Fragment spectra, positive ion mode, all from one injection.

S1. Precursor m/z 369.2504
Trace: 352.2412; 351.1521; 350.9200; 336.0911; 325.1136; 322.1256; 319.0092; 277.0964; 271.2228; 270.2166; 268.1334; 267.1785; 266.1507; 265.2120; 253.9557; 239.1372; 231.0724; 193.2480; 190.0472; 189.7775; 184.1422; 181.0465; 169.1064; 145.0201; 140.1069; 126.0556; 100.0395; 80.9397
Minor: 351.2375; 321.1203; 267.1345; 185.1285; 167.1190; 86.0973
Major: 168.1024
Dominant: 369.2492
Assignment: [M+H]+ of C18H32N4O4; a weak lead is 1,6,12,17-tetrazacyclodocosane-2,5,13,16-tetrone, O=C1CCC(=O)NCCCCCNC(=O)CCC(=O)NCCCCCN1 or something close to it. Class: Lactams. RT = 2.4 min.
Chance of each structure for C18H32N4O4 [M+H]+: 0.35 1,6,12,17-tetrazacyclodocosane-2,5,13,16-tetrone, O=C1CCC(=O)NCCCCCNC(=O)CCC(=O)NCCCCCN1 | 0.65 other
Peak formulas, by exact mass: 100.0395 C4H6NO2+ | 126.0556 C6H8NO2+ | 168.1024 C9H14NO2+ | 185.1285 C9H17N2O2+ | 267.1345 C13H19N2O4+ | 270.2166 C14H28N3O2+ (loss of C4H5NO2) | 351.2375 C18H31N4O3+ (loss of H2O) | 369.2492 C18H33N4O4+ precursor

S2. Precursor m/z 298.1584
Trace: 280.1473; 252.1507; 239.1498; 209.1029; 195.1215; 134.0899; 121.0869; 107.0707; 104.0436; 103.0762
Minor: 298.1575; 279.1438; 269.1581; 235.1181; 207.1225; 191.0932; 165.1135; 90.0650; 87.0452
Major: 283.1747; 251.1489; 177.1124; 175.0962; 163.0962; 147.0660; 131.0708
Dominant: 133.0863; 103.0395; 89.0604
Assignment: Fragments with one fitting formula: 89.0604 C4H9O2+. RT = 2.5 min

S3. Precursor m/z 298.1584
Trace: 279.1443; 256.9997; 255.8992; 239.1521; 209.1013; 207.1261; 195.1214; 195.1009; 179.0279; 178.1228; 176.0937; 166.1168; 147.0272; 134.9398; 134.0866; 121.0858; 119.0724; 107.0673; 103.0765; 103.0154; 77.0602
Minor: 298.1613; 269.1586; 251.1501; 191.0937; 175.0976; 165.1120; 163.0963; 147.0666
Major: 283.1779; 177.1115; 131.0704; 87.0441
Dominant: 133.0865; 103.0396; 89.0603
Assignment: Fragments with one fitting formula: 89.0603 C4H9O2+, 87.0441 C4H7O2+. RT = 2.5 min

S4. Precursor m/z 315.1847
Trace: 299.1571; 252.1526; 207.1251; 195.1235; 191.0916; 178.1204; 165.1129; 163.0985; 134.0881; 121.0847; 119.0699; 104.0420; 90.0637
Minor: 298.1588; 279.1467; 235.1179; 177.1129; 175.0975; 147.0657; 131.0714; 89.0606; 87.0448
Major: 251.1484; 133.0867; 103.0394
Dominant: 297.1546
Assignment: Likely magnesium adduct ion: MgC15H31O3S+. RT = 2.5 min

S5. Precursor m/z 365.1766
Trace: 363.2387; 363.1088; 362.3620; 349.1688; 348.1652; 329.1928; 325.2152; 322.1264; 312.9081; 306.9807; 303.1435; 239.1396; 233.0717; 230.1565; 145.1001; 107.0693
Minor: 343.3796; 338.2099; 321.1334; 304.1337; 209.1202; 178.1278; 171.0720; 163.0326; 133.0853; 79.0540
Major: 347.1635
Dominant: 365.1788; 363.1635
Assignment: Ion formula probably C21H22FN4O+. This scan alone may not settle the call. RT = 2.5 min

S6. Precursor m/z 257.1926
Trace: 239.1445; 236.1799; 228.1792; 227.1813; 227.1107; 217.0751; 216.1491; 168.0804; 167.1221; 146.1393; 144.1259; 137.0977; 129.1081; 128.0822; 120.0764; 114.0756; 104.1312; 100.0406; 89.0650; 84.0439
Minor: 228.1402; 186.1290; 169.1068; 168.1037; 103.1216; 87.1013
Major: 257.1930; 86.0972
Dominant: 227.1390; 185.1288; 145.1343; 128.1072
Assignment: Unknown. RT = 2.5 min

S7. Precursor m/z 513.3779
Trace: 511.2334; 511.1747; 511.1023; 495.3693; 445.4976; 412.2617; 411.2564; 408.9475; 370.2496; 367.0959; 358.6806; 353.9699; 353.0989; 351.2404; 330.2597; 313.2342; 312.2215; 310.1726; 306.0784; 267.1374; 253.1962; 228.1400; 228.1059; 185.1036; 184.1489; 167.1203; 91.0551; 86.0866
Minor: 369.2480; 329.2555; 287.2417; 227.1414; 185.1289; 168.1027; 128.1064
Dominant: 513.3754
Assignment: [M+H]+ of C25H48N6O5; best candidate, uncertain: CC(=O)NCCCCCNC(=O)CCC(=O)NCCCCCNC(=O)CCC(=O)NCCCCCN. RT = 2.5 min.
Chance of each structure for C25H48N6O5 [M+H]+: 0.53 CC(=O)NCCCCCNC(=O)CCC(=O)NCCCCCNC(=O)CCC(=O)NCCCCCN | 0.47 other
Peak formulas, by exact mass: 91.0551 C7H7+ | 128.1064 C7H14NO+ | 185.1036 C7H13N4O2+ | 185.1289 C9H17N2O2+ | 253.1962 C8H25N6O3+ | 267.1374 C18H19O2+ | 287.2417 C14H31N4O2+ | 312.2215 C11H30N5O5+ | 313.2342 C14H29N6O2+ | 369.2480 C18H33N4O4+ | 513.3754 C25H49N6O5+ precursor

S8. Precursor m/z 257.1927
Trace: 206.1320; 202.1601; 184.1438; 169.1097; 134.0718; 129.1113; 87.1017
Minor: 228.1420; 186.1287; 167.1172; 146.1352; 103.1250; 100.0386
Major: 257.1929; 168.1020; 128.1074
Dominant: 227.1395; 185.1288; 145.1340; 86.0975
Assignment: Unknown. RT = 2.5 min

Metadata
Source: Homo sapiens
Acquired on: maXis
Study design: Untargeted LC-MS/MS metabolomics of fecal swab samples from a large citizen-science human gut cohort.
Sample metadata: extract: 90% ethanol, resuspended in 50% methanol; clinical group: unhealthy (not otherwise specified); material: feces
Project: AmericanGut3K dataset
Repository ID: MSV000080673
